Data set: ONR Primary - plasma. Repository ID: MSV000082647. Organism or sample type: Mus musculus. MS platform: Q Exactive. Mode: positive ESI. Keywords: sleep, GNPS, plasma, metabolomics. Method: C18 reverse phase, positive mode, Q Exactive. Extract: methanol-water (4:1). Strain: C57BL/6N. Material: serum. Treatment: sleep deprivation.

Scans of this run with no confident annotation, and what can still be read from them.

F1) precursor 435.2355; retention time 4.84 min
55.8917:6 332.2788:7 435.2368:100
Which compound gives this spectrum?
Best ion formula, uncertain: C22H36NaO7+. Another ion of the same compound would help confirm this.

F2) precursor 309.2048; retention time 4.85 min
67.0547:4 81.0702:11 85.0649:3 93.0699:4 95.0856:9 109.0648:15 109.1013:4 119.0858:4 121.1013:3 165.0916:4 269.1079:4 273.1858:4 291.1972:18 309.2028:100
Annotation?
Small ions: 109.0648 C7H9O+, 95.0856 C7H11+, 93.0699 C7H9+, 81.0702 C6H9+, 67.0547 C5H7+. Formula: undetermined. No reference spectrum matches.

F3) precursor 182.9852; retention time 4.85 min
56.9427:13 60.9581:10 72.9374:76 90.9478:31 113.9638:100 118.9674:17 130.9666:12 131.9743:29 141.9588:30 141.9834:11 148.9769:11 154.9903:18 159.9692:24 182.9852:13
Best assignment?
Reads as inorganic or metal-containing ion. (p = 0.80)

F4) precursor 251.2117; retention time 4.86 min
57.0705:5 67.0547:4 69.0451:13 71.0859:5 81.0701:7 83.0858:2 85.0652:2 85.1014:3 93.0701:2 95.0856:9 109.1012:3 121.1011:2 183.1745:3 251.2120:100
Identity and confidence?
Ranked ion formulas (unconfirmed): C15H27N2O+ (100% of fragment height). The first would be C15H26N2O as [M+H]+. If C15H27N2O+: fragment formulas: 95.0856 C7H11+, 81.0701 C6H9+, 69.0451 C3H5N2+. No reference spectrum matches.

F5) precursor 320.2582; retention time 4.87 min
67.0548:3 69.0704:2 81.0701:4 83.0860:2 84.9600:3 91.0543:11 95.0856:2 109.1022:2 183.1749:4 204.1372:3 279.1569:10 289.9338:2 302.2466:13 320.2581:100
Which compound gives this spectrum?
Fragments: 91.0543 C7H7+, 81.0701 C6H9+. Ion formula C20H34NO2+; adduct and structure open.

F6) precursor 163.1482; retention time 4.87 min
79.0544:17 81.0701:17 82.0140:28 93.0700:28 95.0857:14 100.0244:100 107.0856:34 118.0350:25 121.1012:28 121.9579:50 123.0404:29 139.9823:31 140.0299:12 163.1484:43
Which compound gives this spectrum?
Precursor loses C3H6 to 121.1012, C4H8 to 107.0856, C5H8 to 95.0857. Ion formula C12H19+; adduct and structure open. Possibly formed in the source. Much of the strong signal is not assigned to this ion.

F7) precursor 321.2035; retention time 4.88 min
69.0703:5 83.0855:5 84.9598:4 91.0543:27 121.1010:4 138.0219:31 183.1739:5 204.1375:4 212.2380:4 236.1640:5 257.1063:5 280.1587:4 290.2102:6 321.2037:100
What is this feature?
Small ions: 121.1010 C9H13+, 91.0543 C7H7+, 83.0855 C6H11+, 69.0703 C5H9+. Commonly read as 91.0543 (benzyl or tropylium), though other structures fit. Formula: undetermined. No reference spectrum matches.

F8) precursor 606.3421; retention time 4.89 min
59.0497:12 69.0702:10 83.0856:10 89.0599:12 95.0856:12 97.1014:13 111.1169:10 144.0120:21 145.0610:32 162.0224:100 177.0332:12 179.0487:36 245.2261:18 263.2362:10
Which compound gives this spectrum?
Peaks explained: 245.2261 C18H29+, 162.0224 C5H8NO3S+, 145.0610 C5H9N2O3+, 144.0120 C5H6NO2S+. Likely formula C28H51N3O9S ([M+H]+, ion C28H52N3O9S+). Class: Carboxylic acids and derivatives. (p = 0.80)

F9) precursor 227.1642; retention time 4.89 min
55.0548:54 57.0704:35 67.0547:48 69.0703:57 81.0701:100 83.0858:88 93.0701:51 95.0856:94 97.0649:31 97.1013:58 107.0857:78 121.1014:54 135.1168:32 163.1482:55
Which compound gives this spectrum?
Precursor loses CH2O2 + H2O to 163.1482. Fragments: 95.0856 C7H11+, 81.0701 C6H9+. [M+H-H2O]+ of C13H24O4; a weak lead is Brassylic acid, O=C(O)CCCCCCCCCCCC(=O)O or something close to it. (p = 0.65).
Candidates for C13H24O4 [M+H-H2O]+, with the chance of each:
  Brassylic acid, O=C(O)CCCCCCCCCCCC(=O)O 0.65
  not listed 0.35

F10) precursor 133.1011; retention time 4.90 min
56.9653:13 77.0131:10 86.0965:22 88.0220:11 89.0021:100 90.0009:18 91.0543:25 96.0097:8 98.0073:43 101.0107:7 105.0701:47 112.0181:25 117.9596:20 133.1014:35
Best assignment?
Precursor loses C2H4 to 105.0701, C3H6 to 91.0543. Small ions: 105.0701 C8H9+, 91.0543 C7H7+. Commonly read as 91.0543 (benzyl or tropylium), though other structures fit. Formula: undetermined. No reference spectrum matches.

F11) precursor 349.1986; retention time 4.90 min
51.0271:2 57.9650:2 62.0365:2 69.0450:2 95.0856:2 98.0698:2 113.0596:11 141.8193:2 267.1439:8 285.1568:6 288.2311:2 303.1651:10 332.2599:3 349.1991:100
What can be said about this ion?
Best ion formula, uncertain: C18H30NaO5+. Another ion of the same compound would help confirm this.

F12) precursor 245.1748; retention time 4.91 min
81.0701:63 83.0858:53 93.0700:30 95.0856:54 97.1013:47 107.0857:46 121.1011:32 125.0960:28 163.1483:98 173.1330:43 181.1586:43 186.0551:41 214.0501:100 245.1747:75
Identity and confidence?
Precursor loses CH2O2 + H2O to 181.1586. [M+H]+ of C13H24O4; a weak lead is Brassylic acid, O=C(O)CCCCCCCCCCCC(=O)O or something close to it. Class: Fatty Acyls. (p = 0.61).
Candidates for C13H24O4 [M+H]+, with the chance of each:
  Brassylic acid, O=C(O)CCCCCCCCCCCC(=O)O 0.61
  not listed 0.39

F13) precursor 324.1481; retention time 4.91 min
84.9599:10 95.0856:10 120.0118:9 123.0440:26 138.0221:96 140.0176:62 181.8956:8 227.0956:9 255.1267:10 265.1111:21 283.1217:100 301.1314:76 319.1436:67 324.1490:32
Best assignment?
Small ions: 123.0440 C7H7O2+, 95.0856 C7H11+. Formula: undetermined. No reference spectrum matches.

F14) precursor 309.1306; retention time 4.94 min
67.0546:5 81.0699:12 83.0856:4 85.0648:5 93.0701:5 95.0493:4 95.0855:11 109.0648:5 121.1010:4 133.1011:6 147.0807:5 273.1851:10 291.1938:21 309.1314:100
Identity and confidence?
Best ion formula, uncertain: C14H22NaO6+. Another ion of the same compound would help confirm this. (p = 0.89)

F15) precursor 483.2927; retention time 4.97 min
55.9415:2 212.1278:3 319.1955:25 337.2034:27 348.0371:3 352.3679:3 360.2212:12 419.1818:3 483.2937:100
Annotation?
Best ion formula, uncertain: C24H44NaO8+. Another ion of the same compound would help confirm this.

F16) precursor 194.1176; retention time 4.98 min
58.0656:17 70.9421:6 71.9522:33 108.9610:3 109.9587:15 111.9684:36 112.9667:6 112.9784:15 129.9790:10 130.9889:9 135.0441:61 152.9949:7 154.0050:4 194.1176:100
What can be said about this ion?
Precursor loses C3H9N to 135.0441. Fragments: 135.0441 C8H7O2+, 58.0656 C3H8N+. Likely formula C11H16NO2 ([M]+, ion C11H16NO2+).

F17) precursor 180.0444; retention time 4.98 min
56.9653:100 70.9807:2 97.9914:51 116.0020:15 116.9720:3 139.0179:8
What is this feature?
Likely calcium adduct ion: CaC6H10N3O+. (p = 0.94)

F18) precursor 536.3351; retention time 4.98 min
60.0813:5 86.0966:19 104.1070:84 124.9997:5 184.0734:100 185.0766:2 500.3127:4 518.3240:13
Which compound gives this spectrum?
Precursor loses H2O to 518.3240. Main product ions: 184.0734 C5H15NO4P+, 104.1070 C5H14NO+, 86.0966 C5H12N+. A weak lead: LPC 18:2;O, C26H50NO8P, [M+H]+. (p = 0.95)

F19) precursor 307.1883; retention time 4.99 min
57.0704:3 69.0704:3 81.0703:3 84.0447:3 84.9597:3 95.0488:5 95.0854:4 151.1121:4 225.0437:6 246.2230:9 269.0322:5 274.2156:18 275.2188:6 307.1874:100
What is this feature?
Small ions: 151.1121 C10H15O+, 95.0854 C7H11+, 84.0447 C4H6NO+, 69.0704 C5H9+, 57.0704 C4H9+. Commonly read as 84.0447 (glutamate or glutamine fragment), though other structures fit. Formula: undetermined. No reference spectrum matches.

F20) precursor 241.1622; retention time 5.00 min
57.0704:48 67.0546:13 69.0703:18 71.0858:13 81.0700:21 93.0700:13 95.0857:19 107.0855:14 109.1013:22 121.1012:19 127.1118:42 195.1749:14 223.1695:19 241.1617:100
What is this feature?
Likely formula C14H24OS ([M+H]+, ion C14H25OS+). This scan alone may not settle the call. (p = 0.82)

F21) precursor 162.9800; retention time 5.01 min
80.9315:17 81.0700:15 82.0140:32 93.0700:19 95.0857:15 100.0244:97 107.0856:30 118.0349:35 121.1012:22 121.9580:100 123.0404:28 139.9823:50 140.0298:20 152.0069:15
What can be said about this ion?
Formula: undetermined. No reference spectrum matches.

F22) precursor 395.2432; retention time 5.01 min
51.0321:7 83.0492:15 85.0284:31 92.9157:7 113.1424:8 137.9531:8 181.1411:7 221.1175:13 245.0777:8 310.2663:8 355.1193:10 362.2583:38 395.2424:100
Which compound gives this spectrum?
Best ion formula, uncertain: C22H35O6+. Another ion of the same compound would help confirm this.

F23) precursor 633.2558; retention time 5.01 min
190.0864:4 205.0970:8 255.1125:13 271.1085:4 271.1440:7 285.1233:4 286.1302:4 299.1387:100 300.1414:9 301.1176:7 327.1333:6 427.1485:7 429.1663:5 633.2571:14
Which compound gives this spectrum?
Main product ions: 299.1387 C17H19N2O3+, 255.1125 C15H15N2O2+. Best ion formula, uncertain: C33H37N4O9+. (p = 0.66)

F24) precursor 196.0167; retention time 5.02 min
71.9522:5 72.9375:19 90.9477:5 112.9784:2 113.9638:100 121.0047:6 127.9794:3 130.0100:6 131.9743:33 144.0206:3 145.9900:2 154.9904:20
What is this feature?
Reads as inorganic or metal-containing ion. (p = 0.80)

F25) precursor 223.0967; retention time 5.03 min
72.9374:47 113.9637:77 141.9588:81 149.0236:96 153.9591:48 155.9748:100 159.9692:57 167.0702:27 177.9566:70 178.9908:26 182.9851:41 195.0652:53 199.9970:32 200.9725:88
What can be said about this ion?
Precursor loses C2H4 to 195.0652. Fragment formulas: 195.0652 C10H11O4+, 167.0702 C9H11O3+, 149.0236 C8H5O3+. Likely formula C12H14O4 ([M+H]+, ion C12H15O4+). Much of the strong signal is not assigned to this ion.

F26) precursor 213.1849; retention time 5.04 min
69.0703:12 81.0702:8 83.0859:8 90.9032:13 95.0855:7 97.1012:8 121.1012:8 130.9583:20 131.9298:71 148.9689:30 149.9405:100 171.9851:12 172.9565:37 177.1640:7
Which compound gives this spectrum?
Best ion formula, uncertain: C13H25O2+. This spectrum alone may not be enough to confirm it. Much of the strong signal is not assigned to this ion.

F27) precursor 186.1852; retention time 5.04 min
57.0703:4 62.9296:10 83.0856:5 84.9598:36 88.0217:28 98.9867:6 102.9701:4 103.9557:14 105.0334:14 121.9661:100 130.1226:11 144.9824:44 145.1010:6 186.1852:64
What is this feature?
Precursor loses C4H8 to 130.1226. Fragment formulas: 130.1226 C7H16NO+, 83.0856 C6H11+, 57.0703 C4H9+. Best ion formula, uncertain: C11H24NO+. Much of the strong signal is not assigned to this ion.

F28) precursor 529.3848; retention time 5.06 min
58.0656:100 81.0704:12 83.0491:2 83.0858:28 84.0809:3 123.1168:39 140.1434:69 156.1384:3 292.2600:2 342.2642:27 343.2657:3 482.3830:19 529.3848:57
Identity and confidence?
Fragment formulas: 140.1434 C9H18N+, 123.1168 C9H15+, 58.0656 C3H8N+. Likely formula C28H52N2O7 ([M+H]+, ion C28H53N2O7+). (p = 0.86)

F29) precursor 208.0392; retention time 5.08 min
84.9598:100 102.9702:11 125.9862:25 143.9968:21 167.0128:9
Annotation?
Likely calcium adduct ion: CaC7H10N3O2+. (p = 0.80)
